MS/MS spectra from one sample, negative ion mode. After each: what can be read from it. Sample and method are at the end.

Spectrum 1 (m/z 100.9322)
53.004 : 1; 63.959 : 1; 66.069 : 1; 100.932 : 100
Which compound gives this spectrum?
Reads as inorganic or metal-containing ion. A better scan would help confirm this. Estimated probability 0.78. RT = 24.9 min Collision energy 21.5.

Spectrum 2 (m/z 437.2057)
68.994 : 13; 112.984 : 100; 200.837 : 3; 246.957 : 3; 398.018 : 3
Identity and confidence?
Ion formula probably C23H30N2NaO5-. Another ion of the same compound would help confirm this. RT = 24.9 min Collision energy 21.5.

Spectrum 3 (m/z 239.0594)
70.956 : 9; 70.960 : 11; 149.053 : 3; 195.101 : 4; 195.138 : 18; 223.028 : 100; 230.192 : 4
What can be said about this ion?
Formula candidates: C11H12ClN2O2- (38% of fragment height). RT = 24.8 min Collision energy 21.5.

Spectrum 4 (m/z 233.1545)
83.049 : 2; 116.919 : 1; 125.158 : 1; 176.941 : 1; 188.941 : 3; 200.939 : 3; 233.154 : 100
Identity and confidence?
Reads as inorganic or metal-containing ion. A better scan would help confirm this. Estimated probability 0.78. RT = 24.8 min Collision energy 21.5.

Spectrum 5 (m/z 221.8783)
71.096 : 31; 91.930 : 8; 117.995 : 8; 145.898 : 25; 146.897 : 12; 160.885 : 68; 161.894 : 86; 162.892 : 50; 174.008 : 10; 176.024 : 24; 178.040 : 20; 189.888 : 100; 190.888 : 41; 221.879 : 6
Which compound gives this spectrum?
Reads as inorganic or metal-containing ion. Estimated probability 0.80. RT = 24.9 min Collision energy 21.5.

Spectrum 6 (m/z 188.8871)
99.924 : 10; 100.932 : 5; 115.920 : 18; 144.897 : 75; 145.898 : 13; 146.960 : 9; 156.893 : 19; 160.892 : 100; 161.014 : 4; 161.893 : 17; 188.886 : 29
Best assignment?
Reads as inorganic or metal-containing ion. Estimated probability 0.80. RT = 24.9 min Collision energy 21.5.

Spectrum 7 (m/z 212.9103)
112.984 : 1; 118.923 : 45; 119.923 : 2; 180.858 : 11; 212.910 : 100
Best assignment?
Reads as inorganic or metal-containing ion. Estimated probability 0.80. RT = 24.9 min Collision energy 21.5.

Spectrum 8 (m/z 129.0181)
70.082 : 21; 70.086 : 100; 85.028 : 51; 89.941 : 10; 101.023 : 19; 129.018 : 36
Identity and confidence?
Reads as inorganic or metal-containing ion. A better scan would help confirm this. Estimated probability 0.78. The spectrum may be mixed. RT = 24.8 min Collision energy 21.5.

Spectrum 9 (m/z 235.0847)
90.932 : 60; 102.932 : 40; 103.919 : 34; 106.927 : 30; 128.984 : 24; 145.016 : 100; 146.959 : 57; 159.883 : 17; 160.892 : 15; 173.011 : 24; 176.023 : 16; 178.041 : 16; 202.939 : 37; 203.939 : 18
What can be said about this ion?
Reads as inorganic or metal-containing ion. A better scan would help confirm this. Estimated probability 0.78. RT = 24.9 min Collision energy 21.5.

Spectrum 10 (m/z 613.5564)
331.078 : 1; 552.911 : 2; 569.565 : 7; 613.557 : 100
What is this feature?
Mass differences fit CO2 to 569.565. Ion formula probably C41H73O3-. Estimated probability 0.58. RT = 24.9 min Collision energy 21.5.

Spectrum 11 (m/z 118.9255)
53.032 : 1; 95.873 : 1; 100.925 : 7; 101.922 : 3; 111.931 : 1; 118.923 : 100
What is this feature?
Reads as inorganic or metal-containing ion. Estimated probability 0.65. The spectrum may be mixed. RT = 24.9 min Collision energy 21.5.

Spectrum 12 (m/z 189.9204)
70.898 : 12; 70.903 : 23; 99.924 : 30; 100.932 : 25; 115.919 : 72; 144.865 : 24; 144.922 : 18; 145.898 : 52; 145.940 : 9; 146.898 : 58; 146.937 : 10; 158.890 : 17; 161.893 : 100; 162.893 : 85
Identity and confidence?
Reads as inorganic or metal-containing ion. Estimated probability 0.80. RT = 24.9 min Collision energy 21.5.

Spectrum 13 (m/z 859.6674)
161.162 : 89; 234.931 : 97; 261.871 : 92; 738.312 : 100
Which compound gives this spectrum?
Ion formula probably C52H91O9-. A better scan would help confirm this. Some main peaks are unassigned, so the spectrum may be mixed. RT = 24.7 min Collision energy 21.5.

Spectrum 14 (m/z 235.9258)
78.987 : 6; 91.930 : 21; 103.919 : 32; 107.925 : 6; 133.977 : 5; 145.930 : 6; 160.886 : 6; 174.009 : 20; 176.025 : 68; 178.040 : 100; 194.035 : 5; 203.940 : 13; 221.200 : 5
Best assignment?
Reads as inorganic or metal-containing ion. Estimated probability 0.80. RT = 24.9 min Collision energy 21.5.

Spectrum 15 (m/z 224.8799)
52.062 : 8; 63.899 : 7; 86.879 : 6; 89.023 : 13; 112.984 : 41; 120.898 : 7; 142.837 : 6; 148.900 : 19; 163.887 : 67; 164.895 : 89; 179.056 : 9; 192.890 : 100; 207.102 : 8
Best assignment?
Reads as inorganic or metal-containing ion. Estimated probability 0.80. RT = 24.9 min Collision energy 21.5.

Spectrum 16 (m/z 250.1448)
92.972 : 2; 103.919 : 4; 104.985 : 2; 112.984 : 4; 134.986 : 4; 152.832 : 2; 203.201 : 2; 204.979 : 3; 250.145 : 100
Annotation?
Reads as inorganic or metal-containing ion. Estimated probability 0.80. RT = 24.7 min Collision energy 21.5.

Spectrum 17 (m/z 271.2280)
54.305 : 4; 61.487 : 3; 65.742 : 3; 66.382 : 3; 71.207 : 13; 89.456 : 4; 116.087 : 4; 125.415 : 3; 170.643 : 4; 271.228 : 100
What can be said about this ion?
Ion formula probably C16H31O3-. A better scan would help confirm this. RT = 24.8 min Collision energy 21.5.

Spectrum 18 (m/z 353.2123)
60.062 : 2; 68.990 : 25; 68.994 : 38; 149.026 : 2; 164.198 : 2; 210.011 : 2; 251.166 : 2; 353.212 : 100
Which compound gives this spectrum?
Ion formula probably C23H29O3-. A better scan would help confirm this. RT = 24.9 min Collision energy 21.5.

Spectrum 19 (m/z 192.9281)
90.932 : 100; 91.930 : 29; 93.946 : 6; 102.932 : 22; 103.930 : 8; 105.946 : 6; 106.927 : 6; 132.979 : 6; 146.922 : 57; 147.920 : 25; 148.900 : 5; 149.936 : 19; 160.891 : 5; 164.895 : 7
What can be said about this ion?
Reads as inorganic or metal-containing ion. Estimated probability 0.80. RT = 24.9 min Collision energy 21.5.

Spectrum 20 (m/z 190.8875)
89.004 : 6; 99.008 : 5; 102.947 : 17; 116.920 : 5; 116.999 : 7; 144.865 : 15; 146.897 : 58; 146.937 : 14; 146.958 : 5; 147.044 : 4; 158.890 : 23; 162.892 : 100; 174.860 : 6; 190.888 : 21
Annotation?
Reads as inorganic or metal-containing ion. Estimated probability 0.80. The spectrum may be mixed. RT = 24.9 min Collision energy 21.5.

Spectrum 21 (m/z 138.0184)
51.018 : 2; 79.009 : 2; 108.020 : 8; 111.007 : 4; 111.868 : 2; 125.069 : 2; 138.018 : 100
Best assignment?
Reads as inorganic or metal-containing ion. A better scan would help confirm this. Estimated probability 0.78. RT = 24.9 min Collision energy 21.5.

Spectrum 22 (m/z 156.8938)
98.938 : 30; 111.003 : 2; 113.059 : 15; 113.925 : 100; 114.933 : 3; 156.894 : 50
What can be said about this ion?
Reads as inorganic or metal-containing ion. Estimated probability 0.80. The spectrum may be mixed. RT = 24.9 min Collision energy 21.5.

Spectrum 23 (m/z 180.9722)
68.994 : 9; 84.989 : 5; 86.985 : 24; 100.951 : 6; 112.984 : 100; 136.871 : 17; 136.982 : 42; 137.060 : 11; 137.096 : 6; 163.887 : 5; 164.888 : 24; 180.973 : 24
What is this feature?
Reads as inorganic or metal-containing ion. Estimated probability 0.80. The spectrum may be mixed. RT = 24.9 min Collision energy 21.5.

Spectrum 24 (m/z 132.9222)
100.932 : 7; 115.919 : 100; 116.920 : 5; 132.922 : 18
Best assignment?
Reads as inorganic or metal-containing ion. A better scan would help confirm this. Estimated probability 0.78. RT = 24.9 min Collision energy 21.5.

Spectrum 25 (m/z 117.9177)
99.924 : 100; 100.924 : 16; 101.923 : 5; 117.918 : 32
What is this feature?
Reads as inorganic or metal-containing ion. A better scan would help confirm this. Estimated probability 0.78. The spectrum may be mixed. RT = 24.9 min Collision energy 21.5.

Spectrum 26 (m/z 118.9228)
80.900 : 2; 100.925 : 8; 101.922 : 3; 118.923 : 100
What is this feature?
Reads as inorganic or metal-containing ion. A better scan would help confirm this. Estimated probability 0.78. The spectrum may be mixed. RT = 24.9 min Collision energy 21.5.

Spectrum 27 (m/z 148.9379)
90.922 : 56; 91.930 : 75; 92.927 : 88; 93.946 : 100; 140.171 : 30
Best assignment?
Reads as inorganic or metal-containing ion. Estimated probability 0.80. The spectrum may be mixed. RT = 24.8 min Collision energy 21.5.

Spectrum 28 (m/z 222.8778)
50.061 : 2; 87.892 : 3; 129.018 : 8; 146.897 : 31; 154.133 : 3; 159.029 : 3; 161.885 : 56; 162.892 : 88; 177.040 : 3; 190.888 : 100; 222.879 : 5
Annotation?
Reads as inorganic or metal-containing ion. Estimated probability 0.80. RT = 24.9 min Collision energy 21.5.

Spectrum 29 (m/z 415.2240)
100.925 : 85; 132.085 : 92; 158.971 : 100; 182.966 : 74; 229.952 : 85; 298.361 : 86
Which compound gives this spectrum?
Ion formula probably C23H31N2O5-. Another ion of the same compound would help confirm this. Some main peaks are unassigned, so the spectrum may be mixed. RT = 24.9 min Collision energy 21.5.

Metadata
Sample origin: Solanum lycopersicum
MS platform: Thermo Q Exactive Plus Orbitrap
Study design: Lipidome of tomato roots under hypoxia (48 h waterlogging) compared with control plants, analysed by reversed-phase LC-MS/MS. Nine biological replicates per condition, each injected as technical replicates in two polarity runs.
Method: C30 reversed phase, negative mode
Material: roots
Strain: Moneymaker
Extract: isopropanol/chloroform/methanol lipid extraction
Treatment: hypoxia (48 h waterlogging)
Title: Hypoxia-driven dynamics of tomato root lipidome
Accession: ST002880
